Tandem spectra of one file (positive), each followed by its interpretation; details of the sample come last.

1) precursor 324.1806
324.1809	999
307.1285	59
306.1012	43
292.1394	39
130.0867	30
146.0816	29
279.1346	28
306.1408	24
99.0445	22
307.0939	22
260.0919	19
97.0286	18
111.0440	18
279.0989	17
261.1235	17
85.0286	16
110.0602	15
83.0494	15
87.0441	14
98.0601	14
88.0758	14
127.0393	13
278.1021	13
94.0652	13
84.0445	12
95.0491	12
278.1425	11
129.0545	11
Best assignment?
Ion formula probably C17H26NO5+. Another ion of the same compound would help confirm this. Elutes at 68 s.
Peak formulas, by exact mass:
- 324.1809 = C17H26NO5+ precursor
- 146.0816 = C6H12NO3+
- 130.0867 = C6H12NO2+
- 129.0545 = C6H9O3+
- 127.0393 = C6H7O3+
- 111.0440 = C6H7O2+
- 110.0602 = C6H8NO+
- 99.0445 = C5H7O2+
- 98.0601 = C5H8NO+
- 97.0286 = C5H5O2+
- 95.0491 = C6H7O+
- 94.0652 = C6H8N+
- 88.0758 = C4H10NO+
- 87.0441 = C4H7O2+
- 85.0286 = C4H5O2+
- 84.0445 = C4H6NO+
- 83.0494 = C5H7O+

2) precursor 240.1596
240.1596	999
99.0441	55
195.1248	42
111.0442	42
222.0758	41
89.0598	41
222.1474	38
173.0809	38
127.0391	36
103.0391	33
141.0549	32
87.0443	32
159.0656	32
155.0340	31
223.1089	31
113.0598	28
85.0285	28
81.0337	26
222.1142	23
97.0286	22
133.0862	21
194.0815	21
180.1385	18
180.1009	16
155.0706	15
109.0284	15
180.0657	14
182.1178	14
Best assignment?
C13H22NO3+; most likely C13H21NO3 as [M+H]+. No structure assigned. Elutes at 68 s.
Peak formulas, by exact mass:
- 240.1596 = C13H22NO3+ precursor
- 195.1248 = C11H17NO2+•
- 182.1178 = C10H16NO2+ (C3H6O lost)
- 180.1385 = C11H18NO+ (C2H4O2 lost)
- 155.0706 = C8H11O3+ (C5H11N lost)
- 141.0549 = C7H9O3+ (C6H13N lost)
- 127.0391 = C6H7O3+
- 113.0598 = C6H9O2+
- 111.0442 = C6H7O2+
- 109.0284 = C6H5O2+
- 103.0391 = C4H7O3+
- 99.0441 = C5H7O2+
- 97.0286 = C5H5O2+
- 87.0443 = C4H7O2+
- 85.0285 = C4H5O2+
- 81.0337 = C5H5O+

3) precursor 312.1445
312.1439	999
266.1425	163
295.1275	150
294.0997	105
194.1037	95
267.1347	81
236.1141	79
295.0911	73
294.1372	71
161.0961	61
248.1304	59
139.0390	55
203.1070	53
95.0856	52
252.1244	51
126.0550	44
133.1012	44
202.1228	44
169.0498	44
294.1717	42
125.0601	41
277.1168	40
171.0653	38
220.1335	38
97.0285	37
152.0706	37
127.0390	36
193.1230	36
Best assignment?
C15H22NO6+; most likely C15H21NO6 as [M+H]+. No structure assigned. This scan alone may not settle the call. Elutes at 69 s.
Peak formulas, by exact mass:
- 312.1439 = C15H22NO6+ precursor
- 236.1141 = C9H18NO6+ (C6H4 lost)
- 220.1335 = C13H18NO2+ (C2H4O4 lost)
- 203.1070 = C13H15O2+
- 202.1228 = C13H16NO+
- 193.1230 = C12H17O2+
- 171.0653 = C8H11O4+
- 169.0498 = C8H9O4+
- 161.0961 = C11H13O+
- 152.0706 = C8H10NO2+
- 139.0390 = C7H7O3+
- 133.1012 = C10H13+
- 127.0390 = C6H7O3+
- 126.0550 = C6H8NO2+
- 125.0601 = C7H9O2+
- 97.0285 = C5H5O2+
- 95.0856 = C7H11+
Structure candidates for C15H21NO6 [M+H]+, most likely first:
- 13% Domoic acid, CC(=CC=CC(C)C(=O)O)C1CNC(C(=O)O)C1CC(=O)O
- 87% not listed

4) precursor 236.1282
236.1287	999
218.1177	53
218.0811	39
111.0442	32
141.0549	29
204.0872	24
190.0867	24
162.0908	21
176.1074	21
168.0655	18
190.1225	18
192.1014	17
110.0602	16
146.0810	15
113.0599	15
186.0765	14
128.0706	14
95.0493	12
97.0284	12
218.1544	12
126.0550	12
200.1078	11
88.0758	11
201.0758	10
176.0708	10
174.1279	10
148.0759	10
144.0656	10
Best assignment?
C13H18NO3+; most likely C13H17NO3 as [M+H]+. No structure assigned. Elutes at 70 s.
Peak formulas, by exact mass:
- 236.1287 = C13H18NO3+ precursor
- 218.1177 = C13H16NO2+ (H2O lost)
- 200.1078 = C13H14NO+ (2 H2O lost)
- 192.1014 = C11H14NO2+ (C2H4O lost)
- 190.1225 = C12H16NO+ (CH2O2 lost)
- 190.0867 = C11H12NO2+ (C2H6O lost)
- 176.1074 = C11H14NO+ (C2H4O2 lost)
- 176.0708 = C10H10NO2+ (C3H8O lost)
- 174.1279 = C12H16N+ (CH2O3 lost)
- 168.0655 = C8H10NO3+ (C5H8 lost)
- 162.0908 = C10H12NO+ (C3H6O2 lost)
- 148.0759 = C9H10NO+ (C4H8O2 lost)
- 146.0810 = C6H12NO3+ (C7H6 lost)
- 144.0656 = C6H10NO3+ (C7H8 lost)
- 141.0549 = C7H9O3+ (C6H9N lost)
- 128.0706 = C6H10NO2+
- 126.0550 = C6H8NO2+
- 113.0599 = C6H9O2+
- 111.0442 = C6H7O2+
- 110.0602 = C6H8NO+
- 97.0284 = C5H5O2+
- 95.0493 = C6H7O+
- 88.0758 = C4H10NO+

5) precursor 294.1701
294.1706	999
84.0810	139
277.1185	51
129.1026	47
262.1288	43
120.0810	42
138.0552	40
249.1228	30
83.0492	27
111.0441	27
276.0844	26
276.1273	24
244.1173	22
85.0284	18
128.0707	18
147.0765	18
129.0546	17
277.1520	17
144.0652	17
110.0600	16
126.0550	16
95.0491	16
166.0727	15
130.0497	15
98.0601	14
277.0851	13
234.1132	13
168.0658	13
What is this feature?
Ion formula probably C16H24NO4+. Elutes at 73 s.
Peak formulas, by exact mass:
- 294.1706 = C16H24NO4+ precursor
- 234.1132 = C13H16NO3+ (C3H8O lost)
- 168.0658 = C8H10NO3+
- 144.0652 = C6H10NO3+
- 138.0552 = C7H8NO2+
- 130.0497 = C5H8NO3+
- 129.0546 = C6H9O3+
- 128.0707 = C6H10NO2+
- 126.0550 = C6H8NO2+
- 120.0810 = C8H10N+
- 111.0441 = C6H7O2+
- 110.0600 = C6H8NO+
- 98.0601 = C5H8NO+
- 95.0491 = C6H7O+
- 85.0284 = C4H5O2+
- 84.0810 = C5H10N+
- 83.0492 = C5H7O+

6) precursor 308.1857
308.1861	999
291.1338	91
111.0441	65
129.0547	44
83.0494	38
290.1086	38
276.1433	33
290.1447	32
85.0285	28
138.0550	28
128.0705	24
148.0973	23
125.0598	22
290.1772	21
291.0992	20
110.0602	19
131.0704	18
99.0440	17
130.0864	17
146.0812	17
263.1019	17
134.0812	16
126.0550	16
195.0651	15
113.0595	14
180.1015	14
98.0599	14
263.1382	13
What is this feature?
Ion formula probably C17H26NO4+. This scan alone may not settle the call. Elutes at 76 s.
Peak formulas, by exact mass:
- 308.1861 = C17H26NO4+ precursor
- 195.0651 = C10H11O4+
- 180.1015 = C10H14NO2+
- 148.0973 = C6H14NO3+
- 146.0812 = C6H12NO3+
- 138.0550 = C7H8NO2+
- 134.0812 = C5H12NO3+
- 131.0704 = C6H11O3+
- 130.0864 = C6H12NO2+
- 129.0547 = C6H9O3+
- 128.0705 = C6H10NO2+
- 126.0550 = C6H8NO2+
- 125.0598 = C7H9O2+
- 113.0595 = C6H9O2+
- 111.0441 = C6H7O2+
- 110.0602 = C6H8NO+
- 99.0440 = C5H7O2+
- 98.0599 = C5H8NO+
- 85.0285 = C4H5O2+
- 83.0494 = C5H7O+
Structure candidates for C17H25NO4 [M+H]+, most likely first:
- 13% 9-Methylstreptimidone, CC=CC(C)=CC(C)C(=O)CC(O)CC1CC(=O)NC(=O)C1
- 87% not listed

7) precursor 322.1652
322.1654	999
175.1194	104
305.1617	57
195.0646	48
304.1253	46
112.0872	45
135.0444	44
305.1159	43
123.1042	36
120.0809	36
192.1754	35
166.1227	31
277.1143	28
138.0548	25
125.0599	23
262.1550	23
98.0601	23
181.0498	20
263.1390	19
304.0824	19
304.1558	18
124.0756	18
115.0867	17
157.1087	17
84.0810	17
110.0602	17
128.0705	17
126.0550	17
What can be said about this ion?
C17H24NO5+; most likely C17H23NO5 as [M+H]+. No structure assigned. This scan alone may not settle the call. Elutes at 76 s.
Peak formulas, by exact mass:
- 322.1654 = C17H24NO5+ precursor
- 305.1617 = C17H23NO4+•
- 195.0646 = C10H11O4+
- 192.1754 = C13H22N+
- 181.0498 = C9H9O4+
- 166.1227 = C10H16NO+
- 138.0548 = C7H8NO2+
- 135.0444 = C8H7O2+
- 128.0705 = C6H10NO2+
- 126.0550 = C6H8NO2+
- 125.0599 = C7H9O2+
- 124.0756 = C7H10NO+
- 120.0809 = C8H10N+
- 110.0602 = C6H8NO+
- 98.0601 = C5H8NO+
- 84.0810 = C5H10N+

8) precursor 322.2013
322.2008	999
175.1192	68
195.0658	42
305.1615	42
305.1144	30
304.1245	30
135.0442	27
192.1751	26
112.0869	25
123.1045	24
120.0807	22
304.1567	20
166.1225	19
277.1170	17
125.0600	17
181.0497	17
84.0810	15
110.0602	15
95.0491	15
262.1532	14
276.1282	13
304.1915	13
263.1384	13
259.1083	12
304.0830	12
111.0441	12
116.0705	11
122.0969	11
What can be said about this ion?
Ion formula probably C18H28NO4+. This scan alone may not settle the call. Elutes at 78 s.
Peak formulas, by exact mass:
- 322.2008 = C18H28NO4+ precursor
- 304.1915 = C18H26NO3+ (H2O lost)
- 195.0658 = C10H11O4+
- 192.1751 = C13H22N+
- 181.0497 = C9H9O4+
- 166.1225 = C10H16NO+
- 135.0442 = C8H7O2+
- 125.0600 = C7H9O2+
- 122.0969 = C8H12N+
- 120.0807 = C8H10N+
- 116.0705 = C5H10NO2+
- 111.0441 = C6H7O2+
- 110.0602 = C6H8NO+
- 95.0491 = C6H7O+
- 84.0810 = C5H10N+

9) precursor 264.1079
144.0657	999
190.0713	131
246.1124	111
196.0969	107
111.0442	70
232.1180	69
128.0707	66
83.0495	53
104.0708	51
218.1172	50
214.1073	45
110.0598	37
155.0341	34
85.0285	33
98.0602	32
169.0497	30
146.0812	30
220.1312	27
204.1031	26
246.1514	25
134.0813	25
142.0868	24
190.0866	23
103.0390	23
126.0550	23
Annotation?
C10H18NO7+; most likely C10H17NO7 as [M+H]+. No structure assigned. Elutes at 79 s.
Peak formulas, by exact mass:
- 190.0713 = C7H12NO5+ (C3H6O2 lost)
- 144.0657 = C6H10NO3+
- 128.0707 = C6H10NO2+
- 111.0442 = C6H7O2+
- 104.0708 = C4H10NO2+
- 83.0495 = C5H7O+
Structure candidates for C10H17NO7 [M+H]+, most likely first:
- 9% CC(O)C(NC(CCCC(=O)O)C(=O)O)C(=O)O
- 8% 2-acetamido-5-(2,3-dihydroxypropoxy)-5-oxopentanoic acid, CC(=O)NC(CCC(=O)OCC(O)CO)C(=O)O
- 83% not listed

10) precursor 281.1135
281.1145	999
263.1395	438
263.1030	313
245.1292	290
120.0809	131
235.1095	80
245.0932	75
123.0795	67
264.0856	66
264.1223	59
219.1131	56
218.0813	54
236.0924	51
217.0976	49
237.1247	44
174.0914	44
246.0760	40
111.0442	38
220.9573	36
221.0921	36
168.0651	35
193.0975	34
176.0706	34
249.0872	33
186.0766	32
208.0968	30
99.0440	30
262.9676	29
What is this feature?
Composition C13H17N2O5+; not identified further. This scan alone may not settle the call. Elutes at 80 s.

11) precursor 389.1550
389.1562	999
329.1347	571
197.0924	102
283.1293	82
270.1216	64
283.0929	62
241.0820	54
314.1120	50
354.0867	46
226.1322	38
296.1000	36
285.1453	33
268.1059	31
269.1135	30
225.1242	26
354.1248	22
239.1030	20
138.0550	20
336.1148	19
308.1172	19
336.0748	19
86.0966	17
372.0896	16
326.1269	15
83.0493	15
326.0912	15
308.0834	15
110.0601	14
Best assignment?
C16H25N2O9+; most likely C16H24N2O9 as [M+H]+. No structure assigned. Likely class: Carboxylic acids and derivatives. Elutes at 86 s.
Peak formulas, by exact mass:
- 389.1562 = C16H25N2O9+ precursor
- 329.1347 = C14H21N2O7+ (C2H4O2 lost)
- 285.1453 = C13H21N2O5+
- 283.1293 = C13H19N2O5+
- 283.0929 = C12H15N2O6+
- 270.1216 = C12H18N2O5+•
- 269.1135 = C12H17N2O5+
- 241.0820 = C10H13N2O5+
- 225.1242 = C11H17N2O3+
- 197.0924 = C9H13N2O3+

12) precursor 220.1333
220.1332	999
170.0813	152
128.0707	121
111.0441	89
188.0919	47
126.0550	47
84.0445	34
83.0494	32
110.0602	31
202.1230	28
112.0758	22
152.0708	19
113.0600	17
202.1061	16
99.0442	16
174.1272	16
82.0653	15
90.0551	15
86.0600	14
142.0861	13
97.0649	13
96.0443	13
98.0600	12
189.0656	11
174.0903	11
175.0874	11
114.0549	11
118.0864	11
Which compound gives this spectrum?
C13H18NO2+; most likely C13H17NO2 as [M+H]+. No structure assigned. Elutes at 86 s.
Peak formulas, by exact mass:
- 220.1332 = C13H18NO2+ precursor
- 202.1230 = C13H16NO+ (H2O lost)
- 174.1272 = C12H16N+ (CH2O2 lost)
- 152.0708 = C8H10NO2+ (C5H8 lost)
- 142.0861 = C7H12NO2+ (C6H6 lost)
- 128.0707 = C6H10NO2+ (C7H8 lost)
- 126.0550 = C6H8NO2+ (C7H10 lost)
- 118.0864 = C5H12NO2+
- 114.0549 = C5H8NO2+
- 113.0600 = C6H9O2+
- 112.0758 = C6H10NO+
- 111.0441 = C6H7O2+
- 110.0602 = C6H8NO+
- 99.0442 = C5H7O2+
- 98.0600 = C5H8NO+
- 97.0649 = C6H9O+
- 96.0443 = C5H6NO+
- 90.0551 = C3H8NO2+
- 86.0600 = C4H8NO+
- 84.0445 = C4H6NO+
- 83.0494 = C5H7O+
- 82.0653 = C5H8N+

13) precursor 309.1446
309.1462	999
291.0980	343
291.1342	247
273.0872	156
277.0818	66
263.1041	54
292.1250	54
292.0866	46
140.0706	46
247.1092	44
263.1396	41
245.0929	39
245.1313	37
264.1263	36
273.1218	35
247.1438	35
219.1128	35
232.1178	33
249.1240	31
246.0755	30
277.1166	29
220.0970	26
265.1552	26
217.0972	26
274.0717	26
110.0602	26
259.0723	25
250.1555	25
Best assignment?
Composition C15H21N2O5+; not identified further. This scan alone may not settle the call. Elutes at 87 s.

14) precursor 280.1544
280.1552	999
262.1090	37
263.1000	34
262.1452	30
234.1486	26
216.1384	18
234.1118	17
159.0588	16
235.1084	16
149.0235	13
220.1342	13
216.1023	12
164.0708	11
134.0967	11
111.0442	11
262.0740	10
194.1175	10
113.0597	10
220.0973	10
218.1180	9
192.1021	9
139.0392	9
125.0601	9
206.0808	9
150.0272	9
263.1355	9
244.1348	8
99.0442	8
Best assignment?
Ion formula probably C15H22NO4+. Elutes at 88 s.
Peak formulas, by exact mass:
- 280.1552 = C15H22NO4+ precursor
- 234.1486 = C14H20NO2+ (CH2O2 lost)
- 220.1342 = C13H18NO2+ (C2H4O2 lost)
- 220.0973 = C12H14NO3+ (C3H8O lost)
- 218.1180 = C13H16NO2+ (C2H6O2 lost)
- 216.1384 = C14H18NO+ (CH2O2 + H2O lost)
- 216.1023 = C13H14NO2+ (C2H8O2 lost)
- 206.0808 = C11H12NO3+ (C4H10O lost)
- 194.1175 = C11H16NO2+ (C4H6O2 lost)
- 192.1021 = C11H14NO2+ (C4H8O2 lost)
- 164.0708 = C9H10NO2+
- 149.0235 = C8H5O3+
- 139.0392 = C7H7O3+
- 134.0967 = C9H12N+
- 125.0601 = C7H9O2+
- 113.0597 = C6H9O2+
- 111.0442 = C6H7O2+
- 99.0442 = C5H7O2+

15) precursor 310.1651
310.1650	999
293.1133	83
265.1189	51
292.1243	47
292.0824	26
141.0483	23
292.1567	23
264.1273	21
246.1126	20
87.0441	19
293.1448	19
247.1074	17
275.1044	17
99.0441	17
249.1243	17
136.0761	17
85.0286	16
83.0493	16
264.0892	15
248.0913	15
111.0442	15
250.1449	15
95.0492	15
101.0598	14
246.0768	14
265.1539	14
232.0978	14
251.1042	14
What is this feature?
Composition C16H24NO5+; not identified further. Another ion of the same compound would help confirm this. Elutes at 91 s.

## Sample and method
Source given for the study: Ocean Environmental Samples
Acquired on: Q Exactive
Sample metadata: method: Q Exactive
Dataset: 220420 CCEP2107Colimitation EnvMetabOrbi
